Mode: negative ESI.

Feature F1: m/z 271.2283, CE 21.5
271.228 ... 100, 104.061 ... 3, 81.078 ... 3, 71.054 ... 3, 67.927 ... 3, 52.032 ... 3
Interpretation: Ion formula probably C16H31O3-. A better scan would help confirm this. Retention 1331 s.

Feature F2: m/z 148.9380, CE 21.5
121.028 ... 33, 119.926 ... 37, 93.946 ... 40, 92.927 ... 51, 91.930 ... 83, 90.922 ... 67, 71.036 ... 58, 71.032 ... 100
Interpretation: Reads as inorganic or metal-containing ion. Estimated probability 0.80. The spectrum may be mixed. Retention 1331 s.

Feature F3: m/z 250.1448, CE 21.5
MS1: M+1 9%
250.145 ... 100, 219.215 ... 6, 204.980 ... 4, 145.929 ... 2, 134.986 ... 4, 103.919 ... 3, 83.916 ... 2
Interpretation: Reads as inorganic or metal-containing ion. A better scan would help confirm this. Estimated probability 0.78. Retention 1332 s.

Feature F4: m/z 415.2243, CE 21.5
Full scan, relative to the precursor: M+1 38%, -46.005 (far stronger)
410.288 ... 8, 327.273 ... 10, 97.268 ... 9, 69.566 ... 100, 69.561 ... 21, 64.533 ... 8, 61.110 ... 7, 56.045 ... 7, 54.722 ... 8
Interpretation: Ion formula probably C23H31N2O5-. This ion alone may not settle the call. Some main peaks are unassigned, so the spectrum may be mixed. Retention 1333 s.

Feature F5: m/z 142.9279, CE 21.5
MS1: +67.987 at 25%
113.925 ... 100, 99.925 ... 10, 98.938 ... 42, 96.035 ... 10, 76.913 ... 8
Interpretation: Reads as inorganic or metal-containing ion. Estimated probability 0.80. Retention 1338 s.

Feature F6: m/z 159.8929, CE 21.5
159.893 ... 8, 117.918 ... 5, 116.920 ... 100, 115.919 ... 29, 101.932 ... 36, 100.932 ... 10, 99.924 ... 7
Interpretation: Reads as inorganic or metal-containing ion. Estimated probability 0.80. The spectrum may be mixed. Retention 1338 s.

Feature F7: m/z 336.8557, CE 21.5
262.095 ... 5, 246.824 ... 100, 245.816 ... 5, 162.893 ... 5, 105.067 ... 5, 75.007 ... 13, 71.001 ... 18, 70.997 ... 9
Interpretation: Reads as inorganic or metal-containing ion. Estimated probability 0.80. Retention 1338 s.

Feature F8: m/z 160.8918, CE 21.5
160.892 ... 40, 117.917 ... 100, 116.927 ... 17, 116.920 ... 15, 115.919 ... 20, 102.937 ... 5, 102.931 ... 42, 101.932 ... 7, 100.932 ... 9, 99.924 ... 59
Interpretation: Reads as inorganic or metal-containing ion. Estimated probability 0.80. The spectrum may be mixed. Retention 1338 s.

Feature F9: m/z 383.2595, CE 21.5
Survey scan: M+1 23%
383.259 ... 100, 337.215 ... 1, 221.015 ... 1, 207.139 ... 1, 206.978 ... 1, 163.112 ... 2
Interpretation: Ion formula probably C25H35O3-. Estimated probability 0.89. Retention 1339 s.
Structure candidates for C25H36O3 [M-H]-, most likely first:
- CCOC(c1cc(C)cc(C(C)(C)C)c1O)c1cc(C)cc(C(C)(C)C)c1O 14%
- none of these 86%
Annotated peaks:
- m/z 163.112 C11H15O-
- m/z 207.139 C13H19O2-
- m/z 383.259 precursor

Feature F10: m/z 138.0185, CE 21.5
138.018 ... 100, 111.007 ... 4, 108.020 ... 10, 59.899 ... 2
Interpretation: Reads as inorganic or metal-containing ion. A better scan would help confirm this. Estimated probability 0.78. Retention 1339 s.

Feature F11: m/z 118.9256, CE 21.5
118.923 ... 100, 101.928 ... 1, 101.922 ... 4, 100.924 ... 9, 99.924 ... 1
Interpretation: Reads as inorganic or metal-containing ion. Estimated probability 0.80. The spectrum may be mixed. Retention 1339 s.

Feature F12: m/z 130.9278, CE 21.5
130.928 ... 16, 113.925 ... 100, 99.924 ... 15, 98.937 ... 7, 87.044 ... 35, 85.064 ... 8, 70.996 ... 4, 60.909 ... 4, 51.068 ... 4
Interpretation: Reads as inorganic or metal-containing ion. Estimated probability 0.80. The spectrum may be mixed. Retention 1339 s.

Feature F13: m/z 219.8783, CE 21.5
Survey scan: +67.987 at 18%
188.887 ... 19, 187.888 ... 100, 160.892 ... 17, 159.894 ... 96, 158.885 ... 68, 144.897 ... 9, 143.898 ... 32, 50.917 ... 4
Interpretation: Reads as inorganic or metal-containing ion. Estimated probability 0.80. Retention 1339 s.

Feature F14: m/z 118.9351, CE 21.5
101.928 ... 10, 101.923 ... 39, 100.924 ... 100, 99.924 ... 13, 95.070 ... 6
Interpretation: Reads as inorganic or metal-containing ion. A better scan would help confirm this. Estimated probability 0.78. The spectrum may be mixed. Retention 1340 s.

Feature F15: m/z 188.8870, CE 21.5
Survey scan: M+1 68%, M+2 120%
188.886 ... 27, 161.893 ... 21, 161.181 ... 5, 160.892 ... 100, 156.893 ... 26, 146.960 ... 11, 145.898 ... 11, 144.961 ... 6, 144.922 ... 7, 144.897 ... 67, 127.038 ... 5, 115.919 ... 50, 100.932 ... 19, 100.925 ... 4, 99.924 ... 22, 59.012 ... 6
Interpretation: Reads as inorganic or metal-containing ion. Estimated probability 0.80. Retention 1340 s.

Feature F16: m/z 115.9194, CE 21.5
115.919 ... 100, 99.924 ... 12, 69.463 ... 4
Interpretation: Reads as inorganic or metal-containing ion. A better scan would help confirm this. Estimated probability 0.78. Retention 1340 s.

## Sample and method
Organism or sample type: Solanum lycopersicum
Acquired on: Thermo Q Exactive Plus Orbitrap
Study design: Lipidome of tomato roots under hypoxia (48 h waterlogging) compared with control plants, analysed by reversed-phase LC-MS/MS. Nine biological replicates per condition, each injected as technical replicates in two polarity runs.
Strain: Moneymaker
Method: C30 reversed phase, negative mode
Treatment: hypoxia (48 h waterlogging)
Extract: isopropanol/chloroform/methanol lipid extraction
Material: roots
Project: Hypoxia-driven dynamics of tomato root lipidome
